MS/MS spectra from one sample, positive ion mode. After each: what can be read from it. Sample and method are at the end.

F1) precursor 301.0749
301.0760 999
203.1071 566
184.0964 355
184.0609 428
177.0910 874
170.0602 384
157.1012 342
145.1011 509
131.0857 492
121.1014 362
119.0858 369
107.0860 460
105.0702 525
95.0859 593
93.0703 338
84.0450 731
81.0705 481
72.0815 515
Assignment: Tentative composition C18H15NaOP+. Another ion of the same compound would help confirm this. RT 11.3 min.

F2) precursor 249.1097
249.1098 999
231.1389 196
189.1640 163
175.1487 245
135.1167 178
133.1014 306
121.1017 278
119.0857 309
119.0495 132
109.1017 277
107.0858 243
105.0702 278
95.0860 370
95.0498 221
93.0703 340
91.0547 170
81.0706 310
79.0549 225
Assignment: Ion C12H18NaO4+, likely [M+Na]+ of C12H18O4; structure open. Confidence 0.89. RT 11.3 min.
Peaks:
  79.0549 C6H7+
  81.0706 C6H9+
  91.0547 C7H7+
  93.0703 C7H9+
  95.0498 C6H7O+
  95.0860 C7H11+
  105.0702 C8H9+
  107.0858 C8H11+
  109.1017 C8H13+
  119.0495 C8H7O+
  119.0857 C9H11+
  121.1017 C9H13+
  133.1014 C10H13+
  135.1167 C10H15+
  249.1098 C12H18NaO4+ precursor

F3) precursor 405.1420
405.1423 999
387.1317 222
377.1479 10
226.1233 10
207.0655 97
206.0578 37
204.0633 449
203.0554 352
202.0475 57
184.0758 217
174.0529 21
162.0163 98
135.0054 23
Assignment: Precursor loses H2O to 387.1317. Candidate ion formulas, none certain: C21H22N2NaO5+ 0.70. If right, neutral C21H22N2O5, [M+Na]+. Under C21H22N2NaO5+: fragments: 387.1317 C21H20N2NaO4+, 207.0655 C11H11O4+, 206.0578 C12H9NNaO+, 204.0633 C9H11NNaO3+, 202.0475 C9H9NNaO3+, 184.0758 C12H10NO+, 174.0529 C8H9NNaO2+, 162.0163 C6H5NNaO3+, 135.0054 C5H4NaO3+. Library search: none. RT 11.3 min.

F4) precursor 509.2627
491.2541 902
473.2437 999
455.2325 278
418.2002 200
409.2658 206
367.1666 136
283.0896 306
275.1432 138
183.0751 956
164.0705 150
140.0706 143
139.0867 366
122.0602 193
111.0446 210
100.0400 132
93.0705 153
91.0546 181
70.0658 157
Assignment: Precursor loses H2O to 491.2541, 2 H2O to 473.2437, 3 H2O to 455.2325, C3H9NO2 to 418.2002. By mass alone: 140.0706 C7H10NO2+, 139.0867 C7H11N2O+, 122.0602 C7H8NO+, 111.0446 C6H7O2+, 100.0400 C4H6NO2+, 93.0705 C7H9+, 91.0546 C7H7+, 70.0658 C4H8N+. Possible markers: 91.0546 (benzyl or tropylium), 70.0658 (proline immonium). No confident formula. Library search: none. RT 11.4 min.

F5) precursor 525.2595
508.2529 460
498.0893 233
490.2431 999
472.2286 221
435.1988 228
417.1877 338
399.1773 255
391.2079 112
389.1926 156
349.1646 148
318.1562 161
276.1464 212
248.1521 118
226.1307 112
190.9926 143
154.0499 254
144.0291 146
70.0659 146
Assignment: By mass alone: 154.0499 C7H8NO3+. No confident formula. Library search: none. RT 11.4 min.

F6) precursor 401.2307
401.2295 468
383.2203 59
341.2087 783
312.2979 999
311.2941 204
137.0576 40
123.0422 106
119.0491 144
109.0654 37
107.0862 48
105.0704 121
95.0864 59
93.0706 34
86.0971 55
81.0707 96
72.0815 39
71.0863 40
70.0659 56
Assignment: By mass alone: 105.0704 C8H9+, 86.0971 C5H12N+. No confident formula. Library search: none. RT 11.4 min.

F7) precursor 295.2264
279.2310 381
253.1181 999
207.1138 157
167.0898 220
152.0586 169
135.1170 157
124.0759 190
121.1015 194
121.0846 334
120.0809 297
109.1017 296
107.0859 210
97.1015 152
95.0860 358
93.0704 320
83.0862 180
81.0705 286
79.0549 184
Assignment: By mass alone: 135.1170 C10H15+, 121.1015 C9H13+, 109.1017 C8H13+, 107.0859 C8H11+, 97.1015 C7H13+, 95.0860 C7H11+, 93.0704 C7H9+, 83.0862 C6H11+, 81.0705 C6H9+, 79.0549 C6H7+. No confident formula. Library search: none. RT 11.6 min.

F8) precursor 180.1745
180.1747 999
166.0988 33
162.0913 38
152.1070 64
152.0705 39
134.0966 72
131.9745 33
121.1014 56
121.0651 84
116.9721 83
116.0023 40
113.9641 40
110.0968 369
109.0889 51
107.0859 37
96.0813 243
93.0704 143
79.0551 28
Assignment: Ion C12H22N+, likely [M+H]+ of C12H21N; structure open. Confidence 0.82. RT 11.6 min.
Peaks:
  79.0551 C6H7+
  93.0704 C7H9+ loss of C5H13N
  96.0813 C6H10N+ loss of C6H12
  107.0859 C8H11+ loss of C4H11N
  110.0968 C7H12N+ loss of C5H10
  121.1014 C9H13+ loss of C3H9N
  180.1747 C12H22N+ precursor

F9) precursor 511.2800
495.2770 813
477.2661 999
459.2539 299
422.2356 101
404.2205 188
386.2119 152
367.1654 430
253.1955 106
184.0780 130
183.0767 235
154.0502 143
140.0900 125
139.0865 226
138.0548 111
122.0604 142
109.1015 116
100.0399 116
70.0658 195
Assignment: Composition C29H39N2O6+; not identified further. This scan alone may not settle the call. Some main peaks are unassigned, so the spectrum may be mixed. RT 11.6 min.

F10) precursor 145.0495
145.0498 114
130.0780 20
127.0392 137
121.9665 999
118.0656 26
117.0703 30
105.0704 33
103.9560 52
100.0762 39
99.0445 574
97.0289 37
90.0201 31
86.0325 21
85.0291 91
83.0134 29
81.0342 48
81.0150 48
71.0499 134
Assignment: Composition C6H9O4+; not identified further. RT 11.7 min.

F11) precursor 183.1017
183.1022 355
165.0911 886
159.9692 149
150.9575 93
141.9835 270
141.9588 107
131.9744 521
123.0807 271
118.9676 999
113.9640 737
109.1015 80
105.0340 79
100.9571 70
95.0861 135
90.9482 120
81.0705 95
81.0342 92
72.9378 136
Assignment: Ion C10H15O3+, likely [M+H]+ of C10H14O3; structure open. Some main peaks are unassigned, so the spectrum may be mixed. RT 11.7 min.

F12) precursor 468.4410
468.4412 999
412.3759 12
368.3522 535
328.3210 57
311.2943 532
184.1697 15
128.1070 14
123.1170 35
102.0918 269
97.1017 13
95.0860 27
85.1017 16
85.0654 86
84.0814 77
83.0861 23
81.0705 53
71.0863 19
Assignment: [M+H]+ of C29H57NO3; probably CCCCCCCCCCCCCCCCCC(=O)OCCN1C(C)(C)CC(O)CC1(C)C or a near isomer. Confidence 0.71. RT 11.7 min.
Peaks:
  81.0705 C6H9+
  83.0861 C6H11+
  84.0814 C5H10N+
  85.0654 C5H9O+
  95.0860 C7H11+
  102.0918 C5H12NO+
  123.1170 C9H15+
  311.2943 C20H39O2+
  328.3210 C20H42NO2+
  368.3522 C23H46NO2+
  468.4412 C29H58NO3+ precursor
Possible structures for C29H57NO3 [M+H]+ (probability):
  71% CCCCCCCCCCCCCCCCCC(=O)OCCN1C(C)(C)CC(O)CC1(C)C
  29% not listed

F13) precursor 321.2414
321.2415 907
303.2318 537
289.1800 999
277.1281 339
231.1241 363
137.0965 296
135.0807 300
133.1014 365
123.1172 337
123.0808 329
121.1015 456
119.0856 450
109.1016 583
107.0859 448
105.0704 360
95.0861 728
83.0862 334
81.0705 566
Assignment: Ion C20H33O3+, likely [M+H]+ of C20H32O3; structure open. Confidence 0.72. RT 11.7 min.
Peaks:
  81.0705 C6H9+
  83.0862 C6H11+
  95.0861 C7H11+
  105.0704 C8H9+
  107.0859 C8H11+
  109.1016 C8H13+
  119.0856 C9H11+
  121.1015 C9H13+
  123.0808 C8H11O+
  123.1172 C9H15+
  133.1014 C10H13+
  135.0807 C9H11O+
  137.0965 C9H13O+
  303.2318 C20H31O2+ loss of H2O
  321.2415 C20H33O3+ precursor
Possible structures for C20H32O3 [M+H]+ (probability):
  22% CC1=C(CCC(C)CC(=O)O)C2(C)CCCC(C)(C)C2C(=O)C1
  78% not listed

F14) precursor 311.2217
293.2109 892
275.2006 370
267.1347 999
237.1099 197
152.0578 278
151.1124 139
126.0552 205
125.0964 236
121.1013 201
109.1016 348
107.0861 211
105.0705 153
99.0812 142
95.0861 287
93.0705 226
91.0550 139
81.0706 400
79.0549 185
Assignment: Composition C18H31O4+; not identified further. Confidence 1.00. RT 11.7 min.
Peaks:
  79.0549 C6H7+
  81.0706 C6H9+
  91.0550 C7H7+
  93.0705 C7H9+
  95.0861 C7H11+
  99.0812 C6H11O+
  105.0705 C8H9+
  107.0861 C8H11+
  109.1016 C8H13+
  121.1013 C9H13+
  125.0964 C8H13O+
  151.1124 C10H15O+
  275.2006 C18H27O2+ loss of 2 H2O
  293.2109 C18H29O3+ loss of H2O

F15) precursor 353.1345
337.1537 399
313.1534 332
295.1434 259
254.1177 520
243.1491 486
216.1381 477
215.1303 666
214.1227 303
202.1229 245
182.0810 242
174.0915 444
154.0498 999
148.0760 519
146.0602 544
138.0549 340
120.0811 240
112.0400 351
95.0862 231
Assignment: By mass alone: 154.0498 C7H8NO3+, 138.0549 C7H8NO2+, 120.0811 C8H10N+, 112.0400 C5H6NO2+, 95.0862 C7H11+. Possible markers: 120.0811 (phenylalanine immonium). Candidate ion formulas, none certain: C16H21N2O7+ 0.46. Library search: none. RT 11.8 min.

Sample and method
Source: Streptomyces clavuligerus
MS platform: Q Exactive
Extract: methanol
Genotype: nocE overexpression
Study: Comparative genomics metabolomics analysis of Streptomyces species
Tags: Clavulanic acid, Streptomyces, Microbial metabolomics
